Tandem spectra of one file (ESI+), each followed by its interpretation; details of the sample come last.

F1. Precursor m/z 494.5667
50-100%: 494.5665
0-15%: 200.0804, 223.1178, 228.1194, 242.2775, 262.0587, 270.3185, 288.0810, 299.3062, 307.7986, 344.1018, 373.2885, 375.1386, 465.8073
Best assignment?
Best ion formula, uncertain: C34H72N+. A better scan would help confirm this. RT = 9.8 min

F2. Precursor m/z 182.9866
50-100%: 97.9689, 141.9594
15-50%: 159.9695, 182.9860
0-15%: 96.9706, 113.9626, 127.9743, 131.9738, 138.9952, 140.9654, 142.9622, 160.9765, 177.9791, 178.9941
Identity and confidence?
Likely inorganic or metal-containing ion. RT = 10.0 min

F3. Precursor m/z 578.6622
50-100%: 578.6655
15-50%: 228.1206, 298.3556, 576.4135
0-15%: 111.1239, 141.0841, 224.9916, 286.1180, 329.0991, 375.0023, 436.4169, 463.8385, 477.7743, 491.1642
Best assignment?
Best ion formula, uncertain: C40H84N+. A better scan would help confirm this. RT = 9.3 min

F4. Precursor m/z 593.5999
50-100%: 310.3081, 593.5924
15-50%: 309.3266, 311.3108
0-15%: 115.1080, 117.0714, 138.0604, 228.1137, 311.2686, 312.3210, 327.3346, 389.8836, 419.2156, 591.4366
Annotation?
Tentatively CCCCCCCCCCCCCCCCCC(=O)NCCNC(=O)CCCCCCCCCCCCCCCCC or a related isomer (C38H76N2O2, [M+H]+). RT = 9.4 min.
Peak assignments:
- 117.0714 = C9H9+
- 309.3266 = C20H41N2+
- 310.3081 = C20H40NO+
- 311.2686 = C18H35N2O2+
- 327.3346 = C20H43N2O+
- 593.5924 = C38H77N2O2+ (precursor)
Candidates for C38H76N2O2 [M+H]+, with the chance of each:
- 0.51 CCCCCCCCCCCCCCCCCC(=O)NCCNC(=O)CCCCCCCCCCCCCCCCC
- 0.49 not listed

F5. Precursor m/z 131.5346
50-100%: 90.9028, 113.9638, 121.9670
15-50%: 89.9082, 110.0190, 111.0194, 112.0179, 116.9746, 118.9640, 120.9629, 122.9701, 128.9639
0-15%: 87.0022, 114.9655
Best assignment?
Likely inorganic or metal-containing ion. A better scan would help confirm this. RT = 10.0 min

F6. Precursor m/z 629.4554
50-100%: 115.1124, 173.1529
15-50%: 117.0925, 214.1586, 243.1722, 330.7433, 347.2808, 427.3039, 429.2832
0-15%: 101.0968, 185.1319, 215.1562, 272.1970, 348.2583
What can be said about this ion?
Fragments with one fitting formula: 117.0925 C6H13O2+. RT = 9.1 min

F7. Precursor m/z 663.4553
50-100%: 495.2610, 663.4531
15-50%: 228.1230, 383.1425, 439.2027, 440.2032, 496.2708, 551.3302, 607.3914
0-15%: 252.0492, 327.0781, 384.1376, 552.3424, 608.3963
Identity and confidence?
[M+H]+ of C42H63O4P, probably Tris(2,4-di-tert-butylphenyl)phosphate, CC(C)(C)c1ccc(OP(=O)(Oc2ccc(C(C)(C)C)cc2C(C)(C)C)Oc2ccc(C(C)(C)C)cc2C(C)(C)C)c(C(C)(C)C)c1. RT = 9.4 min.
Peak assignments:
- 383.1425 = C22H24O4P+
- 439.2027 = C26H32O4P+
- 495.2610 = C30H40O4P+
- 551.3302 = C34H48O4P+
- 607.3914 = C38H56O4P+ (C4H8 lost)
- 663.4531 = C42H64O4P+ (precursor)
Candidates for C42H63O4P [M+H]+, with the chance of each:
- 0.79 Tris(2,4-di-tert-butylphenyl)phosphate, CC(C)(C)c1ccc(OP(=O)(Oc2ccc(C(C)(C)C)cc2C(C)(C)C)Oc2ccc(C(C)(C)C)cc2C(C)(C)C)c(C(C)(C)C)c1
- 0.21 not listed

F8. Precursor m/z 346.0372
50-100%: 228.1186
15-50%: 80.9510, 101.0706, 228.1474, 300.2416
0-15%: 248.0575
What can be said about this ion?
Neutral losses: H3PO4 to 248.0575. Fragments with one fitting formula: 101.0706 C4H9N2O+. RT = 9.7 min

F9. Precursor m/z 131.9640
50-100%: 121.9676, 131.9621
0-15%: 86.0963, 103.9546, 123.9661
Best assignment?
Likely inorganic or metal-containing ion. A better scan would help confirm this. RT = 9.9 min

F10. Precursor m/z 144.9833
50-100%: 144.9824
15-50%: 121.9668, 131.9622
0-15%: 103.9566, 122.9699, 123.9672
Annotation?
Probably not a sample metabolite as such: chromium adduct ion, CrC2H7NO3+. RT = 9.9 min

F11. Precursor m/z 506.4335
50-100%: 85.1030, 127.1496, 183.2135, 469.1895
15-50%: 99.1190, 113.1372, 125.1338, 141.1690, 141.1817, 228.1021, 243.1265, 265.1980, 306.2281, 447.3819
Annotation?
Fragments with one fitting formula: 127.1496 C9H19+, 125.1338 C9H17+. RT = 9.6 min

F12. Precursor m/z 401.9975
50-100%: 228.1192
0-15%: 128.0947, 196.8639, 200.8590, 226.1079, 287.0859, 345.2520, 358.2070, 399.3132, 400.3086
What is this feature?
Candidate ion formulas, none certain: C13H16BrF2KN3O2+ (43% of fragment height). Top candidate: [M+K]+ of C13H16BrF2N3O2. RT = 9.8 min

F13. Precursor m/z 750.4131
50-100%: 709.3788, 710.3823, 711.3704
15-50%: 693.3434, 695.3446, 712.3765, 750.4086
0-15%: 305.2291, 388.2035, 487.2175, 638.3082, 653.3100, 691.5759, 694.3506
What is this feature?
Neutral losses: C4H8 to 694.3506. Candidate ion formulas, none certain: C50H56NO5+ (85% of fragment height). RT = 9.7 min

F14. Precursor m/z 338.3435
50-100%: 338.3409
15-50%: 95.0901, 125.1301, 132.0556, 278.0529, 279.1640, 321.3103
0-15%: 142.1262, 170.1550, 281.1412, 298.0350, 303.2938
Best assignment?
Best ion formula, uncertain: C22H44NO+. Much of the strong signal is not assigned to this ion. RT = 9.6 min

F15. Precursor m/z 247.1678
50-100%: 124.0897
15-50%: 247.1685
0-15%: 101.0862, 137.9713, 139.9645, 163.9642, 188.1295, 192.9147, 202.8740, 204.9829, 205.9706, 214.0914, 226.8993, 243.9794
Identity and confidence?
The ion is C12H19N6+. A better scan would help confirm this. Much of the strong signal is not assigned to this ion. RT = 10.0 min

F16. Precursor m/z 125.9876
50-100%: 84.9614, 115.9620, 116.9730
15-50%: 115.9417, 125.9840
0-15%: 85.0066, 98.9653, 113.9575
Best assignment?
Likely inorganic or metal-containing ion. A better scan would help confirm this. RT = 10.0 min

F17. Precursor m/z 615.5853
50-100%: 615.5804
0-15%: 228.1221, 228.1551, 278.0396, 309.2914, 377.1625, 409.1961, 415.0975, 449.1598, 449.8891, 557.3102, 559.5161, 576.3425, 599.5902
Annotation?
Best ion formula, uncertain: C38H76N2NaO2+. Another ion of the same compound would help confirm this. RT = 9.4 min

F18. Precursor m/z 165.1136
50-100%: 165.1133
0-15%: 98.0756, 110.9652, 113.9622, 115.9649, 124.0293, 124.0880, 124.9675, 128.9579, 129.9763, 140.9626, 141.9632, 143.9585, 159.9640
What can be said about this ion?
Best ion formula, uncertain: C8H13N4+. A better scan would help confirm this. RT = 10.0 min

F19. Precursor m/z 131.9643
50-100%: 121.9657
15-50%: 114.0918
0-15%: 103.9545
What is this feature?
Likely inorganic or metal-containing ion. A better scan would help confirm this. RT = 9.3 min

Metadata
Organism or sample type: Homo sapiens
MS platform: maXis
Preparation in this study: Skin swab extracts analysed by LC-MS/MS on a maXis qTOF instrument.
Run details: material: skin swab extract
Dataset: skin swabs
Keywords: skin swabs, lesions
